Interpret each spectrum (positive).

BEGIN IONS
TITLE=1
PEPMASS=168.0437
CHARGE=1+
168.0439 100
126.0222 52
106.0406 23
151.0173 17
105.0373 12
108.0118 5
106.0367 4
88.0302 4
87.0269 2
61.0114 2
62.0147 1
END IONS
Likely 2-carbamimidamidoethanesulfonic acid, N=C(N)NCCS(=O)(=O)O (C3H9N3O3S, [M+H]+). Likely class: Organic sulfonic acids and derivatives. RT 9.9 min. CE 30.
Structure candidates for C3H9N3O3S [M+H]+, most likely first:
- 2-carbamimidamidoethanesulfonic acid, N=C(N)NCCS(=O)(=O)O (0.79)
- none of these (0.21)
Peak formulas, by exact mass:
- 168.0439: C3H10N3O3S+ (precursor)
- 151.0173: C3H7N2O3S+ (NH3 lost)
- 126.0222: C2H8NO3S+ (CH2N2 lost)
- 108.0118: C2H6NO2S+ (CH4N2O lost)

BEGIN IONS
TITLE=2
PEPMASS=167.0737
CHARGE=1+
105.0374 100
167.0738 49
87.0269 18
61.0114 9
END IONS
Likely 2-[2-(2-hydroxyethylsulfanyl)ethoxy]ethanol, OCCOCCSCCO (C6H14O3S, [M+H]+). RT 9.9 min. CE 30.
Structure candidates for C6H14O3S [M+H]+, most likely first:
- 2-[2-(2-hydroxyethylsulfanyl)ethoxy]ethanol, OCCOCCSCCO (0.71)
- none of these (0.29)
Peak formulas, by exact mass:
- 167.0738: C6H15O3S+ (precursor)
- 105.0374: C4H9OS+ (piece *CCSCCO)
- 87.0269: C4H7S+ (C2H8O3 lost)
- 61.0114: C2H5S+

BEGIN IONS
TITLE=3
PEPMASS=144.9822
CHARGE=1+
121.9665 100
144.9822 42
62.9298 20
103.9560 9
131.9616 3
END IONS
Reads as inorganic or metal-containing ion. RT 9.9 min. CE 30.

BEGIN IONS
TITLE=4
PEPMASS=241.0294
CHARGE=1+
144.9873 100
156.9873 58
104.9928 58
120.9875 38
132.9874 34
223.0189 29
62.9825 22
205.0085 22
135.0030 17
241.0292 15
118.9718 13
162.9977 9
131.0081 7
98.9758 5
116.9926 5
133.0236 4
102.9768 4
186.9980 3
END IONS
Candidate ion formulas, none certain: C7H14O5PS+ (score 0.32, explains 85%). Losses from the precursor: H2O to 223.0189, 2 H2O to 205.0085. RT 9.9 min. CE 30.

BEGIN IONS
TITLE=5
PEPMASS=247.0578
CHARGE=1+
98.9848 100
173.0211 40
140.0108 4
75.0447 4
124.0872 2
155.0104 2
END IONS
Likely glycero-3-phospho-(1'-glycerol), O=P(O)(OCC(O)CO)OCC(O)CO (C6H15O8P, [M+H]+). RT 10.0 min. CE 30.
Structure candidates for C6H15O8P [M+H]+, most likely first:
- glycero-3-phospho-(1'-glycerol), O=P(O)(OCC(O)CO)OCC(O)CO (0.72)
- O=P(O)(OCC(O)CO)OC(CO)CO (0.04)
- none of these (0.24)
Peak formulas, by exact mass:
- 173.0211: C3H10O6P+ (C3H6O2 lost)
- 98.9848: H4O4P+

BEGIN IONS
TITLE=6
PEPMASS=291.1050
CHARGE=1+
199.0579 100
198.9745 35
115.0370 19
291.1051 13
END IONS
Ion formula probably C10H20NaO8+. RT 10.0 min. CE 30.
Peak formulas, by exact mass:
- 291.1051: C10H20NaO8+ (precursor)
- 199.0579: C7H12NaO5+ (C3H8O3 lost)
- 115.0370: C3H8NaO3+

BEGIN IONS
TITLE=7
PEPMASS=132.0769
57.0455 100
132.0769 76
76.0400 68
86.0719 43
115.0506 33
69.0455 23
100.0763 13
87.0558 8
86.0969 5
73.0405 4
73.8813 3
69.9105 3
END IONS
[M+H]+ of C4H9N3O2; best candidate, uncertain: 2-[(N'-methylcarbamimidoyl)amino]acetic acid, CN=C(N)NCC(=O)O. Likely class: Carboxylic acids and derivatives. RT 10.0 min. CE 30.
Structure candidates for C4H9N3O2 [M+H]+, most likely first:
- 2-[(N'-methylcarbamimidoyl)amino]acetic acid, CN=C(N)NCC(=O)O (0.56)
- CCN=NNCC(=O)O (in silico) (0.03)
- none of these (0.41)
Peak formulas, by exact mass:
- 132.0769: C4H10N3O2+ (precursor)
- 115.0506: C4H7N2O2+ (NH3 lost)
- 87.0558: C3H7N2O+ (CH3NO lost)
- 86.0719: C3H8N3+ (CH2O2 lost)
- 76.0400: C2H6NO2+ (C2H4N2 lost)
- 69.0455: C3H5N2+ (CH5NO2 lost)
- 57.0455: C2H5N2+ (C2H5NO2 lost)

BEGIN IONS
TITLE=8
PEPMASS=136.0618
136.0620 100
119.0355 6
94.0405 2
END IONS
Composition C5H6N5+; not identified further. RT 10.0 min. CE 30.
Peak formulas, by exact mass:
- 136.0620: C5H6N5+ (precursor)
- 119.0355: C5H3N4+ (NH3 lost)
- 94.0405: C4H4N3+ (CH2N2 lost)

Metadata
Source: Mus musculus
Mass spectrometer: Thermo Q Exactive HF-X Orbitrap
Sample: extract: acetonitrile/methanol/water 4/4/2; material: Liver; method: HILIC positive mode; treatment: fed (control); genotype: wild type
Project: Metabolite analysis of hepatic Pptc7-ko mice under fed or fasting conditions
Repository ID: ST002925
